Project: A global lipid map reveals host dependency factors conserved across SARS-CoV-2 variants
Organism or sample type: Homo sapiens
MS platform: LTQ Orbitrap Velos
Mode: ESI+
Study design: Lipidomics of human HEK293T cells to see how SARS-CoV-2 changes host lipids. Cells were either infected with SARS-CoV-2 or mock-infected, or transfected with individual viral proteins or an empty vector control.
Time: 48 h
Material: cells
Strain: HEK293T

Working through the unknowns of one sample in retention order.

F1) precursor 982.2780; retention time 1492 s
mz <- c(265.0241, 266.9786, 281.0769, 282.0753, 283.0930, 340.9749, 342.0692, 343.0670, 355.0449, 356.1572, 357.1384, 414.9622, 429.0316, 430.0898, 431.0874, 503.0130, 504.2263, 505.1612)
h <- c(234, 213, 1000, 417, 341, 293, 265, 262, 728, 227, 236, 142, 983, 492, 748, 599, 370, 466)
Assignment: Likely siloxane background ion. This scan alone may not settle the call. Confidence 0.93.

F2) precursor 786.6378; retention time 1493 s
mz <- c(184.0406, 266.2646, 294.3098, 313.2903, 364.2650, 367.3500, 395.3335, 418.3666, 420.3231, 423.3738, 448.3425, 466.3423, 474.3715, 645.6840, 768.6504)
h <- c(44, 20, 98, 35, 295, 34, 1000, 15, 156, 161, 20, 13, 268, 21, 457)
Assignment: Ion formula probably C45H89NO7P+.

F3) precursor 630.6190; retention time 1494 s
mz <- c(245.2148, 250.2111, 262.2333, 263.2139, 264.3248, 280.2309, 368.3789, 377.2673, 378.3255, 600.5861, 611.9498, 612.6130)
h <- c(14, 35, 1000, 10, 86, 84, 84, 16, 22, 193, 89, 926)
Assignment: Ion formula probably C42H80NO2+. This scan alone may not settle the call.

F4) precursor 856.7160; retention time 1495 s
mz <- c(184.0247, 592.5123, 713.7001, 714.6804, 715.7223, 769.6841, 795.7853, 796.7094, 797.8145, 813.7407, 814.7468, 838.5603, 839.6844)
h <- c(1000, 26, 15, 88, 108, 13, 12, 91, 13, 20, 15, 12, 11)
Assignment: Ion formula probably C50H99NO7P+. This scan alone may not settle the call.

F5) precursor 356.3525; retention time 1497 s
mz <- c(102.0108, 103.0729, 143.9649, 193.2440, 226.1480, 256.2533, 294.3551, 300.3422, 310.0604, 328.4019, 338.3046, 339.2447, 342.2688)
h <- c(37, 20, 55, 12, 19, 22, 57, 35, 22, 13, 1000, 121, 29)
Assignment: Ion formula probably C22H46NO2+. Some main peaks are unassigned, so the spectrum may be mixed.

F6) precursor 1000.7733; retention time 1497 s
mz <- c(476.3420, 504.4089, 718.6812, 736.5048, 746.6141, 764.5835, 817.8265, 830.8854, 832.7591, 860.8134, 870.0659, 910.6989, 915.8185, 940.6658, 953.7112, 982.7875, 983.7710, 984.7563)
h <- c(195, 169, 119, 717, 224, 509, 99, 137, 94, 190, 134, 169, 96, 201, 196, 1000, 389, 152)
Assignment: Ion formula probably C60H107NO8P+. This scan alone may not settle the call.

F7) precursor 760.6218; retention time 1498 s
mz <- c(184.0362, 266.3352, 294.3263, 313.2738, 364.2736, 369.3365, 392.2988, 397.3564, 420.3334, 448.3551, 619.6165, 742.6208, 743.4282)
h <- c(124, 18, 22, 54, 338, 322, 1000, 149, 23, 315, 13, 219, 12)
annotation <- c("C4H11NO5P+", NA, NA, "C19H37O3+", NA, "C23H45O3+", NA, NA, NA, "C24H51NO4P+", NA, NA, NA)
Assignment: The ion is C43H87NO7P+. Class: Glycerophospholipids. Confidence 0.97.

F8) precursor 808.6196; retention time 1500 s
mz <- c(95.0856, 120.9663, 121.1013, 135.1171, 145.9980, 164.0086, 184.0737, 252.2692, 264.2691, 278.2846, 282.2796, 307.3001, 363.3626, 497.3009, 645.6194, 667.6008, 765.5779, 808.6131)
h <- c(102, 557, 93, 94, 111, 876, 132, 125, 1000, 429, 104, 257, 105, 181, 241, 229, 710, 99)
annotation <- c("C7H11+", NA, "C9H13+", "C10H15+", NA, NA, "C5H15NO4P+", "C17H34N+", "C18H34N+", "C19H36N+", "C18H36NO+", "C21H39O+", "C25H47O+", NA, "C43H81O3+", NA, "C45H82O7P+ loss of C2H5N", "C47H87NO7P+ (precursor)")
Assignment: Ion formula probably C47H87NO7P+. This scan alone may not settle the call. Confidence 0.75.

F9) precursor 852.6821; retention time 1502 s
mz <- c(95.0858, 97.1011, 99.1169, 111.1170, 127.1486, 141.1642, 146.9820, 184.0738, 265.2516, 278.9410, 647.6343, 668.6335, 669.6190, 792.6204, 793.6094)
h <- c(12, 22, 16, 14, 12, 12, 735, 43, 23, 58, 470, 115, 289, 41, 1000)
annotation <- c(NA, NA, NA, NA, NA, NA, "C2H5NaO4P+", NA, NA, NA, NA, NA, NA, NA, "C45H87NaO7P+ loss of C3H9N")
Assignment: Ion C48H96NNaO7P+, likely [M+Na]+ of C48H96NO7P; structure open. Class: Glycerophospholipids. Confidence 0.77.

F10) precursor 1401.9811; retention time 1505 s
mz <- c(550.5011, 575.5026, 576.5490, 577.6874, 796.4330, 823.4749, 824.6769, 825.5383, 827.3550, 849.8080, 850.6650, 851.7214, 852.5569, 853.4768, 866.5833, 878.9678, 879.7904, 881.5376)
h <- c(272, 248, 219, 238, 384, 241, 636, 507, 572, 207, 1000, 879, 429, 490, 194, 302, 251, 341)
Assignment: Ion formula probably C77H143O17P2+. Another ion of the same compound would help confirm this. Some main peaks are unassigned, so the spectrum may be mixed.

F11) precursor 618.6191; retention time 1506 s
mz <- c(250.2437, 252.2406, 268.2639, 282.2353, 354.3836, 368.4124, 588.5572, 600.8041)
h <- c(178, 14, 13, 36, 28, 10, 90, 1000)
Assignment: Likely inorganic or metal-containing ion. This scan alone may not settle the call. Confidence 0.78.

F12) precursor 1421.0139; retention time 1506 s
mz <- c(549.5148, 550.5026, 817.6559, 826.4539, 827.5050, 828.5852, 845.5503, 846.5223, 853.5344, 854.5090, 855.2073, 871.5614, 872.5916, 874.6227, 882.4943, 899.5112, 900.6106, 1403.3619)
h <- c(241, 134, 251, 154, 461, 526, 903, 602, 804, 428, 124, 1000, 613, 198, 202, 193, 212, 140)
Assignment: Ion formula probably C77H146NO17P2+. What was isolated is the M+2 isotope of that ion.

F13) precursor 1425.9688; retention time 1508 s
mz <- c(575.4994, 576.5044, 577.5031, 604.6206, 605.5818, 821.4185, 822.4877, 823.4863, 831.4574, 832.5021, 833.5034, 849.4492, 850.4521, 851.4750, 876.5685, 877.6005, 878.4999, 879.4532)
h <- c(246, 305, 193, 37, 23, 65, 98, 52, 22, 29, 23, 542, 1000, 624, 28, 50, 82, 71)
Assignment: Ion formula probably C77H142NaO17P2+. What was isolated is the M+2 isotope of that ion.

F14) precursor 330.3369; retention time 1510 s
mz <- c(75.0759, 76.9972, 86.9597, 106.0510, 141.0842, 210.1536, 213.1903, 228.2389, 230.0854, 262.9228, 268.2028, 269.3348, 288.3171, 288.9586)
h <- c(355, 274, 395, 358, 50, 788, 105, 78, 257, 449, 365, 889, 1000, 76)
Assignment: Ion formula probably C20H44NO2+. Some main peaks are unassigned, so the spectrum may be mixed.

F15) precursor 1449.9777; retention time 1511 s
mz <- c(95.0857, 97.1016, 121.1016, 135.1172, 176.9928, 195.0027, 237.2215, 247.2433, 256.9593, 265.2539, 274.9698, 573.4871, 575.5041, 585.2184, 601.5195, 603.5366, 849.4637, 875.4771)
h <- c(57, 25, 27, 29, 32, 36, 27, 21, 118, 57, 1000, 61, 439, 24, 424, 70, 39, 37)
annotation <- c("C7H11+", NA, NA, NA, NA, NA, NA, NA, "C3H8NaO8P2+", "C18H33O+", "C3H10NaO9P2+", NA, NA, NA, NA, NA, NA, NA)
Assignment: Ion formula probably C79H144NaO17P2+. Confidence 0.64.
